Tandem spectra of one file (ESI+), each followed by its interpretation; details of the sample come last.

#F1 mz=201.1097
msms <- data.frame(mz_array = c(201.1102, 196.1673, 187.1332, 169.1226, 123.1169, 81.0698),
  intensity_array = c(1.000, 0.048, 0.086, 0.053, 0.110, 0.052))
Tentative composition C8H18NaO4+. This spectrum alone may not be enough to confirm it. Retention 1882 s.

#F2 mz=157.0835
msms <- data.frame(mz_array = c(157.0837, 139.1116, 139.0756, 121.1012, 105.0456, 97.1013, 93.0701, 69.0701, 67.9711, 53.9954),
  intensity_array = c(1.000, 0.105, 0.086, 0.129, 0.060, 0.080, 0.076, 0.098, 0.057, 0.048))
Tentative composition C6H14NaO3+. This spectrum alone may not be enough to confirm it. Retention 1894 s.

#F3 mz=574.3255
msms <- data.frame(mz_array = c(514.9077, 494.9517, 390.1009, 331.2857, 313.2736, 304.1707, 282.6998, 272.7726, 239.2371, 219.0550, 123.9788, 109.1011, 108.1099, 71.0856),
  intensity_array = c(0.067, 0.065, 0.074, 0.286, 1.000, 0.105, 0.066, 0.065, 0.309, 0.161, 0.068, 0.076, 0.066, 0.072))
A weak lead: SQMG 16:0, C25H48O11S, [M+NH4]+. Estimated probability 0.55. Retention 1894 s.
Peaks: m/z 71.0856 C5H11+ | m/z 109.1011 C8H13+ | m/z 239.2371 C16H31O+ | m/z 313.2736 C19H37O3+

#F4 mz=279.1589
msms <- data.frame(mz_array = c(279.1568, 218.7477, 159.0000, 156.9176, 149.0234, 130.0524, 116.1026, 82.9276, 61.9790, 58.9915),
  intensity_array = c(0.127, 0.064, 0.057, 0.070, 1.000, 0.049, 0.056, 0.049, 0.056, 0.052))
Likely formula C16H22O4 ([M+H]+, ion C16H23O4+). Estimated probability 0.82. Retention 1901 s.
Structure candidates for C16H22O4 [M+H]+, most likely first: Octyl hydrogen phthalate, CCCCCCCCOC(=O)c1ccccc1C(=O)O 15% | Diisobutyl phthalate, CC(C)COC(=O)c1ccccc1C(=O)OCC(C)C 4% | Dibutyl phthalate, CCCCOC(=O)c1ccccc1C(=O)OCCCC 4% | other 77%
Peaks: m/z 149.0234 C8H5O3+ | m/z 279.1568 C16H23O4+ precursor

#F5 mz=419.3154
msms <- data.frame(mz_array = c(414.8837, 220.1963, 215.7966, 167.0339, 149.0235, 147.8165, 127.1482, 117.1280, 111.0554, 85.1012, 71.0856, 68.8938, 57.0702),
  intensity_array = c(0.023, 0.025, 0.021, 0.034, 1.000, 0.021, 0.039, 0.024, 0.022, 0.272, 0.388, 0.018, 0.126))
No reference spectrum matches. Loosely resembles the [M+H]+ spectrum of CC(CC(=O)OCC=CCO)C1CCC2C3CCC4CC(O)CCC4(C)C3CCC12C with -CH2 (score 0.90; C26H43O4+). Tentative formulas, best first: C26H43O4+ (74% of fragment height). Assuming C26H43O4+: peaks explained: 149.0235 C8H5O3+, 85.1012 C6H13+, 71.0856 C5H11+, 57.0702 C4H9+. Retention 1911 s.

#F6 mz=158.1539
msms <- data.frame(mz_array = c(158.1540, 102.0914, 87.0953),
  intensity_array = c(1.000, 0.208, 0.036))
Likely formula C9H19NO ([M+H]+, ion C9H20NO+). This scan alone may not settle the call. Estimated probability 0.86. Retention 1911 s.
Peaks: m/z 102.0914 C5H12NO+ loss of C4H8 | m/z 158.1540 C9H20NO+ precursor

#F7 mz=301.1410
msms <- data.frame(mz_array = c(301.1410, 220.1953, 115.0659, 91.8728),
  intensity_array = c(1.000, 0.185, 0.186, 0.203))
The ion is C16H22NaO4+. Another ion of the same compound would help confirm this. Retention 1916 s.

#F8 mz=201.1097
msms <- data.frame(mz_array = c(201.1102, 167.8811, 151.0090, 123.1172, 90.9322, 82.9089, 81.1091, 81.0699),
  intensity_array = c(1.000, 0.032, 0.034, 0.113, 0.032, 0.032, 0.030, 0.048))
Tentative composition C8H18NaO4+. This scan alone may not settle the call. Retention 1925 s.

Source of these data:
Listed for the study as a whole: Synechococcus, environmental samples
Mass spectrometer: Q Exactive HF
Preparation in this study: Extracts analysed by reversed-phase LC-MS/MS on a Q Exactive HF in positive mode; triplicate injections.
Study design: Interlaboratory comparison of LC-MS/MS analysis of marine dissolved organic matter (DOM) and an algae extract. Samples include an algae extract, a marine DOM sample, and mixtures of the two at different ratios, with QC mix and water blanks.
Method: positive mode LC-MS/MS, Q Exactive HF
Study: DOM Interlab-LCMS 2021 - Lab24
Accession: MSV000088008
